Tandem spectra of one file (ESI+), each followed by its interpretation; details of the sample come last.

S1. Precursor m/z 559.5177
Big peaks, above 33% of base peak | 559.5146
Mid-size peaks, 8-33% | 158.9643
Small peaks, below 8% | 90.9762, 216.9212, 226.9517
Likely inorganic or metal-containing ion. Estimated probability 0.80. Retention time: 12.5 min.

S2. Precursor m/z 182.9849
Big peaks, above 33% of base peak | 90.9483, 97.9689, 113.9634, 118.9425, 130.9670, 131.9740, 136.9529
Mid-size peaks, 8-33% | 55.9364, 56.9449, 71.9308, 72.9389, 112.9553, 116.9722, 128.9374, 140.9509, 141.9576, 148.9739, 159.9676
Likely inorganic or metal-containing ion. Estimated probability 0.80. Retention time: 13.4 min.

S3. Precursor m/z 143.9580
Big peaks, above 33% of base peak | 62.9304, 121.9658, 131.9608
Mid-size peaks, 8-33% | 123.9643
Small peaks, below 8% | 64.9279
Likely inorganic or metal-containing ion. Estimated probability 0.80. Retention time: 12.6 min.

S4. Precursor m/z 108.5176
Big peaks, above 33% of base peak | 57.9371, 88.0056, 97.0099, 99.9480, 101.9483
Likely inorganic or metal-containing ion. Estimated probability 0.80. Retention time: 13.2 min.

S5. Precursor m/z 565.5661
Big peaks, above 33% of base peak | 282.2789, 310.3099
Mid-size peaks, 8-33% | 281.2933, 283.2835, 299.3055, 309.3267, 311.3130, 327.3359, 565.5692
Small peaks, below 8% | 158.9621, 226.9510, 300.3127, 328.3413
[M+H]+ of C36H72N2O2; a weak lead is N-[2-(hexadecanoylamino)ethyl]octadecanamide, CCCCCCCCCCCCCCCCCC(=O)NCCNC(=O)CCCCCCCCCCCCCCC or something close to it. Class: Fatty Acyls. Estimated probability 0.63. Retention time: 13.1 min.
Ranked candidates for C36H72N2O2 [M+H]+: N-[2-(hexadecanoylamino)ethyl]octadecanamide, CCCCCCCCCCCCCCCCCC(=O)NCCNC(=O)CCCCCCCCCCCCCCC: 63%; not listed: 37%
Peak assignments: 565.5692 = precursor; 327.3359 = C20H43N2O+; 310.3099 = C20H40NO+; 309.3267 = C20H41N2+; 299.3055 = C18H39N2O+; 282.2789 = C18H36NO+; 281.2933 = C18H37N2+

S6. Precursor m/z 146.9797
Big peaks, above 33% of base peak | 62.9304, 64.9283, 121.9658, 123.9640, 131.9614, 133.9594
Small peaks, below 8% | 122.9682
Likely inorganic or metal-containing ion. Estimated probability 0.80. Retention time: 13.1 min.

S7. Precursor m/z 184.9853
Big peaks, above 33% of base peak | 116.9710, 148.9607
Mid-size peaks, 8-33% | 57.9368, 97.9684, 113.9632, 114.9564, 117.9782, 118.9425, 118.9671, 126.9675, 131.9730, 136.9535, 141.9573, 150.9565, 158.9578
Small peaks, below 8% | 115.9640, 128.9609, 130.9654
Likely inorganic or metal-containing ion. Estimated probability 0.80. Retention time: 13.3 min.

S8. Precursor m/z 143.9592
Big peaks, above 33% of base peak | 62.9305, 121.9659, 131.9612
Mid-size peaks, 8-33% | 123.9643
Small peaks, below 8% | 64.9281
Likely inorganic or metal-containing ion. Estimated probability 0.80. Retention time: 13.0 min.

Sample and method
Source given for the study: food metagenome
MS platform: maXis
Setting: solid material, frozen
Extract: ethanol-water (19:1)
Material: Cocoa_or_chocolate_flavored_beverage_powder_with_sugar_dry_mix_not_reconstituted
Method: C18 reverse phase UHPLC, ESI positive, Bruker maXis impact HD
Study: GFOP - Food - Beverage - Data set 1
Tags: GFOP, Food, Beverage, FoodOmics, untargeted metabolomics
